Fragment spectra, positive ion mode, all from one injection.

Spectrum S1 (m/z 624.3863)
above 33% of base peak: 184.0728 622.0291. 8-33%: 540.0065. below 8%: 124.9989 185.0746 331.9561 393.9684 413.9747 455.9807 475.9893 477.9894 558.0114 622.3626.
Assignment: Tentatively the lipid PC 22:1;O2 (C30H58NO10P, [M+H]+). Confidence 0.71. RT 6.2 min.

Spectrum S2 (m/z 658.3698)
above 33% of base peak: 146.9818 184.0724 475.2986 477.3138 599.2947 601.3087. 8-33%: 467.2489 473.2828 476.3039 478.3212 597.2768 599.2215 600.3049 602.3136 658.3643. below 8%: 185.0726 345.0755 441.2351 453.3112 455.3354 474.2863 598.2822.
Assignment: Tentative composition C31H58NNaO10P+. Confidence 0.59. RT 6.2 min.

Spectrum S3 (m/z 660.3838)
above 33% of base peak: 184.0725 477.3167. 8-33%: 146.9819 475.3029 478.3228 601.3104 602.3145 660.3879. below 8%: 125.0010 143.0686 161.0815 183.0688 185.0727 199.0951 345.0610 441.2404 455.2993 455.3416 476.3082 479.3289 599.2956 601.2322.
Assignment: Tentative composition C31H60NNaO10P+. Confidence 0.54. RT 6.2 min.

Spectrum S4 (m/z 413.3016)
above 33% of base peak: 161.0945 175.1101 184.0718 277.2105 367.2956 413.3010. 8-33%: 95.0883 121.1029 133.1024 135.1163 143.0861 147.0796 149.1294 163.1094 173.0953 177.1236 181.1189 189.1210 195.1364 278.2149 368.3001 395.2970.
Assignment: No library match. Formula: undetermined. Precursor loses CH2O2 to 367.2956. By mass alone: 143.0861 C11H11+. RT 7.0 min.

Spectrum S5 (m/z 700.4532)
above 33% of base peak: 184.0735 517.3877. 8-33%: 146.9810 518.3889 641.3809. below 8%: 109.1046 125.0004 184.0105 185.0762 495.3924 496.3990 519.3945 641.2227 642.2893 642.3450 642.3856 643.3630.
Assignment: Tentative composition C35H68NNaO9P+. Confidence 0.62. RT 7.3 min.

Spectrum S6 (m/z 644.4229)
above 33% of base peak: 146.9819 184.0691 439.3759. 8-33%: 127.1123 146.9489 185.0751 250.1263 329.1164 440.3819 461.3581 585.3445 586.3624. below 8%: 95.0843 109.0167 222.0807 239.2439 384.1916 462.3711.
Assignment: C32H64NNaO8P+; most likely C32H64NO8P as [M+Na]+. No structure assigned. Likely class: Glycerophospholipids. Confidence 0.88. RT 7.5 min.

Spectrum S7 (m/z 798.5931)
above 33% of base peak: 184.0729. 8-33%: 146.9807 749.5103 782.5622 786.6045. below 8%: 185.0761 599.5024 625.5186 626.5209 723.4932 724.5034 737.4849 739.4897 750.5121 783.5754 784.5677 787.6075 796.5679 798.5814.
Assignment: Tentative composition C45H85NO8P+. RT 8.9 min.

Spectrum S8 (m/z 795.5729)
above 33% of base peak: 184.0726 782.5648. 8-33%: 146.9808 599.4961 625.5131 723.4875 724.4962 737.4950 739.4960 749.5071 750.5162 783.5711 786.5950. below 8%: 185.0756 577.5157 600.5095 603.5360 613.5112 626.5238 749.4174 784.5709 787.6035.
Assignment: Tentative composition C45H81NO8P+. RT 9.2 min.

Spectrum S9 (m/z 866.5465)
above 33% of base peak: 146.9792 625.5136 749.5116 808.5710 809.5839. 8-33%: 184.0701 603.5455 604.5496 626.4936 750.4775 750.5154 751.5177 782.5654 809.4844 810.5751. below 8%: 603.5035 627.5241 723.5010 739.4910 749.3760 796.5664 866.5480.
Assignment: Tentative composition C45H82NNaO11P+. This ion alone may not settle the call. Confidence 0.53. RT 9.2 min.

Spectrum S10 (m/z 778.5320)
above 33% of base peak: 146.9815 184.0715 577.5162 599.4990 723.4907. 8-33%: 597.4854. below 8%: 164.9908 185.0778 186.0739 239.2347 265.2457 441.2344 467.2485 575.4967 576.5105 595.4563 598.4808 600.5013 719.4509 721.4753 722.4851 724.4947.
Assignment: Tentative composition C42H78NNaO8P+. Likely class: Glycerophospholipids. Confidence 0.59. RT 9.2 min.

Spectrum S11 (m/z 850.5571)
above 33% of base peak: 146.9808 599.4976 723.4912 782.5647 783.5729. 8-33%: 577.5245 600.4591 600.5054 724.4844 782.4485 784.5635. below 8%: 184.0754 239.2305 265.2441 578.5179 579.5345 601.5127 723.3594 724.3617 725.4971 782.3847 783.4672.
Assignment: Tentative composition C45H82NNaO10P+. This ion alone may not settle the call. Confidence 0.67. RT 9.3 min.

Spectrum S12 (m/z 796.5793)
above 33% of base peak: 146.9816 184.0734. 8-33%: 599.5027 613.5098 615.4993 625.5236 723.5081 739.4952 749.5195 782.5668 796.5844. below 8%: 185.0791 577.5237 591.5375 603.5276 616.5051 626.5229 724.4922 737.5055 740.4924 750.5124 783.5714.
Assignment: C45H83NO8P+; most likely C45H82NO8P as [M+H]+. No structure assigned. Likely class: Glycerophospholipids. Confidence 0.80. RT 9.3 min.

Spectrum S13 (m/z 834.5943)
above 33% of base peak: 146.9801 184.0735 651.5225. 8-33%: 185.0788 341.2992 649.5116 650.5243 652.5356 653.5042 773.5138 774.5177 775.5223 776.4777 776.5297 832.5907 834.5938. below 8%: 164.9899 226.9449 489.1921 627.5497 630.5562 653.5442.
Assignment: Tentative composition C46H86NNaO8P+. A better scan would help confirm this. Confidence 0.73. RT 9.4 min.

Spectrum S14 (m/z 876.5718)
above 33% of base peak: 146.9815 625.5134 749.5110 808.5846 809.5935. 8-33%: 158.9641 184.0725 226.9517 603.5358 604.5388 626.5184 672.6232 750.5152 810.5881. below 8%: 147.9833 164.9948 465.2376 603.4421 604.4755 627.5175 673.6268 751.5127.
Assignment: Tentative composition C47H84NNaO10P+. This ion alone may not settle the call. Confidence 0.64. RT 9.6 min.

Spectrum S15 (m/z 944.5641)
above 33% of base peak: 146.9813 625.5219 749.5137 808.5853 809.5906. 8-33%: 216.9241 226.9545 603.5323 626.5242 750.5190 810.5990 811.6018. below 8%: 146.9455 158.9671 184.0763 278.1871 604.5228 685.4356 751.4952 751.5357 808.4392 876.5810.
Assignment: C47H88KNO13P+; most likely C47H88NO13P as [M+K]+. No structure assigned. This ion alone may not settle the call. Confidence 0.71. RT 9.9 min.

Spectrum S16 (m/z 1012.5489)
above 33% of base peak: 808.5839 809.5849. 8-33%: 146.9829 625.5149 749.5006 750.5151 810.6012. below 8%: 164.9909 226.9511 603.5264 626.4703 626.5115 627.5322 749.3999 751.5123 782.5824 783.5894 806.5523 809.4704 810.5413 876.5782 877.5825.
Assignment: C53H84NNaO14P+; most likely C53H84NO14P as [M+Na]+. No structure assigned. A better scan would help confirm this. Confidence 0.82. RT 10.4 min.
Candidates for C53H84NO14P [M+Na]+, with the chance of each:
- Ridaforolimus, COC1CC2CCC(C)C(O)(O2)C(=O)C(=O)N2CCCCC2C(=O)OC(C(C)CC2CCC(OP(C)(C)=O)C(OC)C2)CC(=O)C(C)C=C(C)C(O)C(OC)C(=O)C(C)CC(C)C=CC=CC=C1C (0.38)
- COC1CC2CCC(C)C(O)(O2)C(=O)C(=O)N2CCCCC2C(=O)OC(C(C)CC2CCC(OP(C)(C)=O)C(OC)C2)CC(=O)C(C)=CC(C)C(O)C(OC)C(=O)C(C)CC(C)C=CC=CC=C1C (0.07)
- COC1CC2CCC(C)C(O)(O2)C(=O)C(=O)N2CCCCC2C(=O)OC(CCCC2CCC(OP(C)(C)=O)C(OC)C2)CC(=O)C(C)C=C(C)C(O)C(OC)C(=O)C(C)CC(C)C=CC=CC=C1C (0.05)
- COC1CC2CCC(C)C(O)(O2)C(=O)C(=O)N2CCCCC2C(=O)OC(C(C)CCOC2CCC(OP(C)(C)=O)CC2)CC(=O)C(C)C=C(C)C(O)C(OC)C(=O)C(C)CC(C)C=CC=CC=C1C (0.04)
- COC1CC2CCC(C)C(O)(O2)C(=O)C(=O)N2CCCCC2C(=O)OC(C(C)CC2CCC(OC)C(OP(C)(C)=O)C2)CC(=O)C(C)C=C(C)C(O)C(OC)C(=O)C(C)CC(C)C=CC=CC=C1C (0.03)
- something else (0.43)

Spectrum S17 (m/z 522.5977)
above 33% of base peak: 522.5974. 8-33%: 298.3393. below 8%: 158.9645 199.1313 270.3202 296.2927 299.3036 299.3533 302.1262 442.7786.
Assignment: Composition C36H76N+; not identified further. A better scan would help confirm this. RT 10.5 min.

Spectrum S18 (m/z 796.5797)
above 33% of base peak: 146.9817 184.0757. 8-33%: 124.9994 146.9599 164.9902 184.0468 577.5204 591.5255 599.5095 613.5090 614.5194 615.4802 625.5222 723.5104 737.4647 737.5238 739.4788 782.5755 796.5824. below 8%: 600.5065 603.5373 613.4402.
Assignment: Tentative composition C45H83NO8P+. RT 10.6 min.

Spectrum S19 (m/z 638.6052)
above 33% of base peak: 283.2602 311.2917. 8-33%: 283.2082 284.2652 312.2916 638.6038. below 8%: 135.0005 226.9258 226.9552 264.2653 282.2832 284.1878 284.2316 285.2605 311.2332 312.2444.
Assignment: Tentative composition C40H80NO4+. Confidence 0.85. RT 10.6 min.

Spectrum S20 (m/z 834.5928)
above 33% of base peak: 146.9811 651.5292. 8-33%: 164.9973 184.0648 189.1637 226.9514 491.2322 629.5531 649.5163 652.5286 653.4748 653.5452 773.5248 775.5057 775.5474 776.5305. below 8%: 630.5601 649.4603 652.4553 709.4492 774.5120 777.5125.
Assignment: Tentative composition C46H86NNaO8P+. Confidence 0.52. RT 11.0 min.

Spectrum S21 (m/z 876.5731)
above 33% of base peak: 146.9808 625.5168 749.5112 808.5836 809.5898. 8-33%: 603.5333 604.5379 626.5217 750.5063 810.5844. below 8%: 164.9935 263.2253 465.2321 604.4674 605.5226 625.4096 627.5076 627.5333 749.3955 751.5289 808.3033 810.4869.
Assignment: Tentative composition C47H84NNaO10P+. This ion alone may not settle the call. Confidence 0.61. RT 11.3 min.

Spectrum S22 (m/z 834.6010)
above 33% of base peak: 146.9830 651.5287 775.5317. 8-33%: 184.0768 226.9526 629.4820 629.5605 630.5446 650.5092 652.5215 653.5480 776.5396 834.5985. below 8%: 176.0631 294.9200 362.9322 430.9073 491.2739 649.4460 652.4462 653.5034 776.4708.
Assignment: C48H85NO8P+; most likely C48H84NO8P as [M+H]+. No structure assigned. Likely class: Glycerophospholipids. Confidence 0.76. RT 11.6 min.

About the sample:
Source given for the study: animalia
Acquired on: maXis
Preparation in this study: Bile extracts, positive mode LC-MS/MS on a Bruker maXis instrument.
Material: bile
Method: positive mode LC-MS/MS, maXis
Study: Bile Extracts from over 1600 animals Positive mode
Tags: Bile Acids, Animals, Bile Salts
